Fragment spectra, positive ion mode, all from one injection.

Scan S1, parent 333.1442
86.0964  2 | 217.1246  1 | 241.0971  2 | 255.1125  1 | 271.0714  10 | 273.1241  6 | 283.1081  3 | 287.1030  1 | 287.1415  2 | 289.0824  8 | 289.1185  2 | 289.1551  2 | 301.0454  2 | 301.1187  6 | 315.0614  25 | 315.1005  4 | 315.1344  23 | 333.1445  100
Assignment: C17H21N2O5+; most likely C17H20N2O5 as [M+H]+. No structure assigned. RT 7.5 min.
Peaks: 86.0964 C5H12N+; 241.0971 C14H13N2O2+ (C3H8O3 lost); 255.1125 C15H15N2O2+ (C2H6O3 lost); 271.0714 C14H11N2O4+ (C3H10O lost); 273.1241 C15H17N2O3+ (C2H4O2 lost); 283.1081 C16H15N2O3+ (CH6O2 lost); 287.1030 C15H15N2O4+ (C2H6O lost); 289.0824 C14H13N2O5+ (C3H8 lost); 289.1185 C15H17N2O4+ (C2H4O lost); 289.1551 C16H21N2O3+ (CO2 lost); 301.1187 C16H17N2O4+ (CH4O lost); 315.1344 C17H19N2O4+ (H2O lost); 333.1445 C17H21N2O5+ (precursor)

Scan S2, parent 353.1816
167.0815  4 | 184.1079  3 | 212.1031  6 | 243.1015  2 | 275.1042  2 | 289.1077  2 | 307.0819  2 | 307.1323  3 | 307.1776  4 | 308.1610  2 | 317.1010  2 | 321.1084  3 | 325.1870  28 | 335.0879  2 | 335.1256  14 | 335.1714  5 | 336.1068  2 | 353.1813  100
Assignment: Ion formula probably C16H25N4O5+. RT 7.6 min.
Peaks: 167.0815 C8H11N2O2+ (C8H14N2O3 lost); 184.1079 C8H14N3O2+ (C8H11NO3 lost); 212.1031 C9H14N3O3+ (C7H11NO2 lost); 308.1610 C15H22N3O4+ (CH3NO lost); 325.1870 C15H25N4O4+ (CO lost); 335.1714 C16H23N4O4+ (H2O lost); 353.1813 C16H25N4O5+ (precursor)

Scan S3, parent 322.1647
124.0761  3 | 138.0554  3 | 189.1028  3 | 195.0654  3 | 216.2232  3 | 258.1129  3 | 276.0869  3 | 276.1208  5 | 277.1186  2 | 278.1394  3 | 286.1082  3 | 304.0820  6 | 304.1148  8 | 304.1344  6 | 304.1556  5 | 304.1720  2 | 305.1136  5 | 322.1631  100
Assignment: Neutral losses: H2O to 304.1556. Fragments with one fitting formula: 138.0554 C7H8NO2+, 124.0761 C7H10NO+. Formula: undetermined. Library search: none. RT 7.6 min.

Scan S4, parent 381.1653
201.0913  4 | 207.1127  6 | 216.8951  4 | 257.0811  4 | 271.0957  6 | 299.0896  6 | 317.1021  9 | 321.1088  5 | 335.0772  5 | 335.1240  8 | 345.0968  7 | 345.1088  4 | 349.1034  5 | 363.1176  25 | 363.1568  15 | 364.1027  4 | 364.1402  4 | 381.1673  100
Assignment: Ion formula probably C18H25N2O7+. Another ion of the same compound would help confirm this. RT 7.6 min.

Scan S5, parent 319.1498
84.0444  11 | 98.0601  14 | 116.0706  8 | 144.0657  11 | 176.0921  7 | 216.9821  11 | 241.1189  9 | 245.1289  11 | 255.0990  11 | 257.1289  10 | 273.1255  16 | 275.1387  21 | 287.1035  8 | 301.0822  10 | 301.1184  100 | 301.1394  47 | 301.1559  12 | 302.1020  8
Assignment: Composition C13H23N2O7+; not identified further. This scan alone may not settle the call. RT 7.7 min.

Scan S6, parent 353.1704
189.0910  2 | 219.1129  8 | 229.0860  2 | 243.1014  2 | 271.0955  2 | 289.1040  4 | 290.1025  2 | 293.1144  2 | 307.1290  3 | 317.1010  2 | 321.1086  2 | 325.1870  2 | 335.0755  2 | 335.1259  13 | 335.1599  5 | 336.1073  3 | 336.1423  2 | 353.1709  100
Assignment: Neutral losses: H2O to 335.1599, C2H6O to 307.1290. Formula: undetermined. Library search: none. RT 7.7 min.

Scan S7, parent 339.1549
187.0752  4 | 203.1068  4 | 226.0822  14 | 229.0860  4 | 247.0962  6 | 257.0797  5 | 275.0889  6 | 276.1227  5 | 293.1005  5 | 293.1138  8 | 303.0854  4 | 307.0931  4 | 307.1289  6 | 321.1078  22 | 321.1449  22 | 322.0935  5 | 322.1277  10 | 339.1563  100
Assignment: Composition C16H23N2O6+; not identified further. Another ion of the same compound would help confirm this. RT 7.7 min.
Peaks: 187.0752 C12H11O2+ (C4H12N2O4 lost); 203.1068 C13H15O2+ (C3H8N2O4 lost); 229.0860 C14H13O3+ (C2H10N2O3 lost); 247.0962 C14H15O4+ (C2H8N2O2 lost); 276.1227 C15H18NO4+ (CH5NO2 lost); 293.1138 C14H17N2O5+ (C2H6O lost); 307.1289 C15H19N2O5+ (CH4O lost); 321.1449 C16H21N2O5+ (H2O lost); 322.1277 C16H20NO6+ (NH3 lost); 339.1563 C16H23N2O6+ (precursor)

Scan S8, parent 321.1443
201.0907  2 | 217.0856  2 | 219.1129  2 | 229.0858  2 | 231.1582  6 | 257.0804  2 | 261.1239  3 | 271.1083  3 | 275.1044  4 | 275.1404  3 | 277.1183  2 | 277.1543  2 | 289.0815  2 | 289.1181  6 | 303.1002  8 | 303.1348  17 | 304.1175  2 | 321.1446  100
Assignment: Composition C16H21N2O5+; not identified further. This scan alone may not settle the call. RT 7.7 min.
Peaks: 201.0907 C13H13O2+ (C3H8N2O3 lost); 217.0856 C13H13O3+ (C3H8N2O2 lost); 219.1129 C12H15N2O2+ (C4H6O3 lost); 229.0858 C14H13O3+ (C2H8N2O2 lost); 257.0804 C15H13O4+ (CH8N2O lost); 261.1239 C14H17N2O3+ (C2H4O2 lost); 271.1083 C15H15N2O3+ (CH6O2 lost); 277.1183 C14H17N2O4+ (C2H4O lost); 277.1543 C15H21N2O3+ (CO2 lost); 289.1181 C15H17N2O4+ (CH4O lost); 303.1348 C16H19N2O4+ (H2O lost); 304.1175 C16H18NO5+ (NH3 lost); 321.1446 C16H21N2O5+ (precursor)

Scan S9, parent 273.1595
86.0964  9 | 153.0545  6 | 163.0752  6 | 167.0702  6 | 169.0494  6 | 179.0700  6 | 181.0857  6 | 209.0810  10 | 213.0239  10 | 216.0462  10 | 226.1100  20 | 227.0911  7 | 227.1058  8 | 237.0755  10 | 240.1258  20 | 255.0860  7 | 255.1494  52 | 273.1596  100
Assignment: Ion formula probably C16H21N2O2+. RT 7.8 min.
Peaks: 86.0964 C5H12N+ (C11H9NO2 lost); 163.0752 C10H11O2+ (C6H10N2 lost); 226.1100 C14H14N2O+•; 227.1058 C15H15O2+ (CH6N2 lost); 240.1258 C15H16N2O+•; 255.1494 C16H19N2O+ (H2O lost); 273.1596 C16H21N2O2+ (precursor)

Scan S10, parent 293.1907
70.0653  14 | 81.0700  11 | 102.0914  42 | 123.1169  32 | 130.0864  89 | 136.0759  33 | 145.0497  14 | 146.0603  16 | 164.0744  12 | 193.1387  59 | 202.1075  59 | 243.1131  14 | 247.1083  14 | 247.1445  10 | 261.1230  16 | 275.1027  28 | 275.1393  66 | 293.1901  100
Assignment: Fragments with one fitting formula: 130.0864 C6H12NO2+, 123.1169 C9H15+, 102.0914 C5H12NO+, 81.0700 C6H9+, 70.0653 C4H8N+. Often a marker: 70.0653 (proline immonium); isomers are possible. Formula: undetermined. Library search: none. RT 7.9 min.

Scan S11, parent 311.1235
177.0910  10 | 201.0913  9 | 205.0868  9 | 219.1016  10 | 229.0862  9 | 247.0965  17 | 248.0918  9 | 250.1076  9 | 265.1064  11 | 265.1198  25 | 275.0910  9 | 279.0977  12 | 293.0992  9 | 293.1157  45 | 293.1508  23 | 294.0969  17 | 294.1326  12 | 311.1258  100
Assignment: Ion formula probably C14H19N2O6+. RT 7.9 min.
Peaks: 177.0910 C11H13O2+ (C3H6N2O4 lost); 201.0913 C13H13O2+ (CH6N2O4 lost); 205.0868 C12H13O3+ (C2H6N2O3 lost); 219.1016 C13H15O3+ (CH4N2O3 lost); 248.0918 C13H14NO4+ (CH5NO2 lost); 250.1076 C13H16NO4+ (CH3NO2 lost); 279.0977 C13H15N2O5+ (CH4O lost); 294.0969 C14H16NO6+ (NH3 lost); 311.1258 C14H19N2O6+ (precursor)

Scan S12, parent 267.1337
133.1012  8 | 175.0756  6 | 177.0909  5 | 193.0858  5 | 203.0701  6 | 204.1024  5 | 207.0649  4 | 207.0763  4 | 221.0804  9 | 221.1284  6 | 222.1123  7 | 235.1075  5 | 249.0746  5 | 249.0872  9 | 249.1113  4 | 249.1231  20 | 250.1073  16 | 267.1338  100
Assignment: Ion formula probably C13H19N2O4+. RT 7.9 min.
Peaks: 133.1012 C10H13+ (C3H6N2O4 lost); 175.0756 C11H11O2+ (C2H8N2O2 lost); 177.0909 C11H13O2+ (C2H6N2O2 lost); 193.0858 C11H13O3+ (C2H6N2O lost); 203.0701 C12H11O3+ (CH8N2O lost); 204.1024 C12H14NO2+ (CH5NO2 lost); 207.0649 C11H11O4+ (C2H8N2 lost); 207.0763 C10H11N2O3+ (C3H8O lost); 221.0804 C12H13O4+ (CH6N2 lost); 221.1284 C12H17N2O2+ (CH2O2 lost); 222.1123 C12H16NO3+ (CH3NO lost); 235.1075 C12H15N2O3+ (CH4O lost); 249.1231 C13H17N2O3+ (H2O lost); 250.1073 C13H16NO4+ (NH3 lost); 267.1338 C13H19N2O4+ (precursor)

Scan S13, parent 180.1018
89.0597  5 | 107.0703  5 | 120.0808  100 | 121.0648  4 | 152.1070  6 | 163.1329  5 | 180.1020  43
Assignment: [M+H]+ of C10H13NO2; a weak lead is Methyl l-phenylalaninate, COC(=O)C(N)Cc1ccccc1 or something close to it. RT 7.9 min.
Peaks: 120.0808 C8H10N+ (C2H4O2 lost); 121.0648 C8H9O+ (C2H5NO lost); 152.1070 C9H14NO+ (CO lost); 180.1020 C10H14NO2+ (precursor)
Candidates for C10H13NO2 [M+H]+, with the chance of each: Methyl l-phenylalaninate, COC(=O)C(N)Cc1ccccc1 0.31; other 0.69

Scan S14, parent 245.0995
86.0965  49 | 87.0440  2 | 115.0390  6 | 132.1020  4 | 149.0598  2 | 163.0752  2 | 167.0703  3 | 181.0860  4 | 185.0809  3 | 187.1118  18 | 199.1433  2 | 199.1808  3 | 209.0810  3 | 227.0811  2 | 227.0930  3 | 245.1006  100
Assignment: Fragments with one fitting formula: 86.0965 C5H12N+. Often a marker: 86.0965 (leucine or isoleucine immonium); isomers are possible. Formula: undetermined. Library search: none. RT 8.0 min.

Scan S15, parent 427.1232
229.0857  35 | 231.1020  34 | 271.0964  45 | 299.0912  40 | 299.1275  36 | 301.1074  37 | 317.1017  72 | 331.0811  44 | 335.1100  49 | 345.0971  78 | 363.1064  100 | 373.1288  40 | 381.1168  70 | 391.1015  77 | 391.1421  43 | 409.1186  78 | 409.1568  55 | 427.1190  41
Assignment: C19H23O11+; most likely C19H22O11 as [M+H]+. No structure assigned. RT 8.0 min.
Peaks: 229.0857 C14H13O3+ (C5H10O8 lost); 231.1020 C14H15O3+ (C5H8O8 lost); 271.0964 C16H15O4+ (C3H8O7 lost); 299.0912 C17H15O5+ (C2H8O6 lost); 301.1074 C17H17O5+ (C2H6O6 lost); 317.1017 C17H17O6+ (C2H6O5 lost); 331.0811 C17H15O7+ (C2H8O4 lost); 345.0971 C18H17O7+ (CH6O4 lost); 391.1015 C19H19O9+ (2 H2O lost); 427.1190 C19H23O11+ (precursor)

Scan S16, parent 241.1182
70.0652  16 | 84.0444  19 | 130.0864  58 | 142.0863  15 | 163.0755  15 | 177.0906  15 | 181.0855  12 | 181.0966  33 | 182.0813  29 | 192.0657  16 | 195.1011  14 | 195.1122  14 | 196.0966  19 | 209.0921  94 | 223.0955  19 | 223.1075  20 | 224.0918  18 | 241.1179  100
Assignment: C11H17N2O4+; most likely C11H16N2O4 as [M+H]+. No structure assigned. Class: Carboxylic acids and derivatives. RT 8.1 min.
Peaks: 70.0652 C4H8N+ (C7H9NO4 lost); 84.0444 C4H6NO+ (C7H11NO3 lost); 130.0864 C6H12NO2+ (C5H5NO2 lost); 142.0863 C7H12NO2+ (C4H5NO2 lost); 163.0755 C10H11O2+ (CH6N2O2 lost); 181.0855 C10H13O3+ (CH4N2O lost); 181.0966 C9H13N2O2+ (C2H4O2 lost); 182.0813 C9H12NO3+ (C2H5NO lost); 192.0657 C10H10NO3+ (CH7NO lost); 195.1122 C10H15N2O2+ (CH2O2 lost); 196.0966 C10H14NO3+ (CH3NO lost); 209.0921 C10H13N2O3+ (CH4O lost); 223.1075 C11H15N2O3+ (H2O lost); 224.0918 C11H14NO4+ (NH3 lost); 241.1179 C11H17N2O4+ (precursor)

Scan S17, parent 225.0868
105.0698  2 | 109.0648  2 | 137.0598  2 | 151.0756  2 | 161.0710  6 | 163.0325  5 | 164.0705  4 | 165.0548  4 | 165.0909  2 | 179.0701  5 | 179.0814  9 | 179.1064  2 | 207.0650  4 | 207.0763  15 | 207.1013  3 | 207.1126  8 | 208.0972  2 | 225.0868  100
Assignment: C10H13N2O4+; most likely C10H12N2O4 as [M+H]+. No structure assigned. RT 8.2 min.
Peaks: 105.0698 C8H9+ (C2H4N2O4 lost); 109.0648 C7H9O+ (C3H4N2O3 lost); 137.0598 C8H9O2+ (C2H4N2O2 lost); 151.0756 C9H11O2+ (CH2N2O2 lost); 161.0710 C9H9N2O+ (CH2O2 + H2O lost); 164.0705 C9H10NO2+ (CH3NO2 lost); 165.0548 C9H9O3+ (CH4N2O lost); 179.0814 C9H11N2O2+ (CH2O2 lost); 207.0763 C10H11N2O3+ (H2O lost); 225.0868 C10H13N2O4+ (precursor)

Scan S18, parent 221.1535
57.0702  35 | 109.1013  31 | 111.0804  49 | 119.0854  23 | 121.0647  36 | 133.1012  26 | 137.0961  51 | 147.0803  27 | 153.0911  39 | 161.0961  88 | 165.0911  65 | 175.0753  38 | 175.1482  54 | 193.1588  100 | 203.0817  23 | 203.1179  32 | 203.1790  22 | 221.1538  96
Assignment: C14H21O2+; most likely C14H20O2 as [M+H]+. No structure assigned. RT 8.2 min.
Peaks: 57.0702 C4H9+ (C10H12O2 lost); 109.1013 C8H13+ (C6H8O2 lost); 111.0804 C7H11O+ (C7H10O lost); 119.0854 C9H11+ (C5H10O2 lost); 121.0647 C8H9O+ (C6H12O lost); 133.1012 C10H13+ (C4H8O2 lost); 137.0961 C9H13O+ (C5H8O lost); 147.0803 C10H11O+ (C4H10O lost); 153.0911 C9H13O2+ (C5H8 lost); 161.0961 C11H13O+ (C3H8O lost); 165.0911 C10H13O2+ (C4H8 lost); 175.1482 C13H19+ (CH2O2 lost); 193.1588 C13H21O+ (CO lost); 221.1538 C14H21O2+ (precursor)
Candidates for C14H20O2 [M+H]+, with the chance of each: 2,6-Di-tert-butyl-1,4-benzoquinone, CC(C)(C)C1=CC(=O)C=C(C(C)(C)C)C1=O 0.09; 3,5-Di-tert-butyl-o-benzoquinone, CC(C)(C)C1=CC(=O)C(=O)C(C(C)(C)C)=C1 0.04; CC(C)(C)C1=CC(=O)C(C(C)(C)C)=CC1=O 0.04; other 0.83

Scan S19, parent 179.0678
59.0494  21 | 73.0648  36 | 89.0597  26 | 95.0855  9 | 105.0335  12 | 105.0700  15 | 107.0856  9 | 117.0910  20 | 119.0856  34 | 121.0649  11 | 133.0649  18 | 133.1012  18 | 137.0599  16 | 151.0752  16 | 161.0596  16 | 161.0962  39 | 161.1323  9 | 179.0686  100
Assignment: Composition C8H12NaO3+; not identified further. Another ion of the same compound would help confirm this. RT 8.3 min.

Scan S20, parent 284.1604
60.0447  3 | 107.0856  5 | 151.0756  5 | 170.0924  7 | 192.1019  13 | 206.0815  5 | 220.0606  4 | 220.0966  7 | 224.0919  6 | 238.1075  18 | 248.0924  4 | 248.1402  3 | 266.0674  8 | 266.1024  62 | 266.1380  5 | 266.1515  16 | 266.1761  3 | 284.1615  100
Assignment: Fragments with one fitting formula: 170.0924 C7H12N3O2+, 151.0756 C9H11O2+, 107.0856 C8H11+, 60.0447 C2H6NO+. Formula: undetermined. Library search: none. RT 8.3 min.

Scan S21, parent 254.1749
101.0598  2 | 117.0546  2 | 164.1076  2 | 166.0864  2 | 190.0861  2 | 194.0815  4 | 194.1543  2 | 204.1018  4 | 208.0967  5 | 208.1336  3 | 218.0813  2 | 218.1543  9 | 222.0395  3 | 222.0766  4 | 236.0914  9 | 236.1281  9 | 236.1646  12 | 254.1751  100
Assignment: Composition C14H24NO3+; not identified further. Another ion of the same compound would help confirm this. RT 8.3 min.

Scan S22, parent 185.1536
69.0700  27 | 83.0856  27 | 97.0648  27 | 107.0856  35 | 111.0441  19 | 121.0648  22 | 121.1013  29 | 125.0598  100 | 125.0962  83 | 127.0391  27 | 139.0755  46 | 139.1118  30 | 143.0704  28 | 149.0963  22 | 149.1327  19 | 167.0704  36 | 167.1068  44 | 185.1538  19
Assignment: C11H21O2+; most likely C11H20O2 as [M+H]+. No structure assigned. RT 8.4 min.
Peaks: 69.0700 C5H9+ (C6H12O2 lost); 83.0856 C6H11+ (C5H10O2 lost); 97.0648 C6H9O+ (C5H12O lost); 107.0856 C8H11+ (C3H10O2 lost); 121.1013 C9H13+ (C2H8O2 lost); 125.0962 C8H13O+ (C3H8O lost); 139.1118 C9H15O+ (C2H6O lost); 149.1327 C11H17+ (2 H2O lost); 185.1538 C11H21O2+ (precursor)

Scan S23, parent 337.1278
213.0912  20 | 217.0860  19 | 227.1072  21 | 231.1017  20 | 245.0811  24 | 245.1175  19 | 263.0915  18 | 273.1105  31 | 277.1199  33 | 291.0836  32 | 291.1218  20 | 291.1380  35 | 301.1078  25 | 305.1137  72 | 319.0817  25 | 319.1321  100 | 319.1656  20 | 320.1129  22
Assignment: Neutral losses: 2 H2O to 301.1078, CH2O2 to 291.1218. Formula: undetermined. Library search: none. RT 8.4 min.

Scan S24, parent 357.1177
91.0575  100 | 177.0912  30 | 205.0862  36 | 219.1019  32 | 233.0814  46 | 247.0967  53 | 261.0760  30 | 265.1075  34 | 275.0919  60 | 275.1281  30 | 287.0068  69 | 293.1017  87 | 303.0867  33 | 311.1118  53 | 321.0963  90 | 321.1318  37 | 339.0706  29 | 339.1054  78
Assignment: C16H21O9+; most likely C16H20O9 as [M+H]+. No structure assigned. RT 8.5 min.
Peaks: 177.0912 C11H13O2+ (C5H8O7 lost); 205.0862 C12H13O3+ (C4H8O6 lost); 219.1019 C13H15O3+ (C3H6O6 lost); 233.0814 C13H13O4+ (C3H8O5 lost); 247.0967 C14H15O4+ (C2H6O5 lost); 261.0760 C14H13O5+ (C2H8O4 lost); 265.1075 C14H17O5+ (C2H4O4 lost); 275.0919 C15H15O5+ (CH6O4 lost); 293.1017 C15H17O6+ (CH2O2 + H2O lost); 303.0867 C16H15O6+ (3 H2O lost); 311.1118 C15H19O7+ (CH2O2 lost); 321.0963 C16H17O7+ (2 H2O lost)
Candidates for C16H20O9 [M+H]+, with the chance of each: Veranisatin B, COC(=O)C1(O)C2CC3(C(C)CCC3(O)C13COC3=O)C(O)C(=O)O2 0.10; other 0.90

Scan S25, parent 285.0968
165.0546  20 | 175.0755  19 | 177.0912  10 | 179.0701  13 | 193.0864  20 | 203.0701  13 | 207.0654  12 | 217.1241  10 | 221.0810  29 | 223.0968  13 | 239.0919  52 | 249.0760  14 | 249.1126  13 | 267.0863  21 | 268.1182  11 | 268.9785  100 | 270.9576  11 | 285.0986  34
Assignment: C13H17O7+; most likely C13H16O7 as [M+H]+. No structure assigned. RT 8.6 min.
Peaks: 165.0546 C9H9O3+ (C4H8O4 lost); 175.0755 C11H11O2+ (C2H6O5 lost); 177.0912 C11H13O2+ (C2H4O5 lost); 179.0701 C10H11O3+ (C3H6O4 lost); 193.0864 C11H13O3+ (C2H4O4 lost); 203.0701 C12H11O3+ (CH6O4 lost); 207.0654 C11H11O4+ (C2H6O3 lost); 221.0810 C12H13O4+ (CH2O2 + H2O lost); 223.0968 C12H15O4+ (CH2O3 lost); 239.0919 C12H15O5+ (CH2O2 lost); 249.0760 C13H13O5+ (2 H2O lost); 267.0863 C13H15O6+ (H2O lost); 285.0986 C13H17O7+ (precursor)

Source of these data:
Listed for the study as a whole: Synechococcus, environmental samples
Acquired on: Q Exactive HF
Preparation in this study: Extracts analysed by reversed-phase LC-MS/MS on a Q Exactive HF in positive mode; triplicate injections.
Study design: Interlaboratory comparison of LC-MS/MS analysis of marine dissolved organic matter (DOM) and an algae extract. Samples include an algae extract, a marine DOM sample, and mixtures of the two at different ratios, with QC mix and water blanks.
Method: positive mode LC-MS/MS, Q Exactive HF
Data set: DOM Interlab-LCMS 2021 - Lab24
Accession: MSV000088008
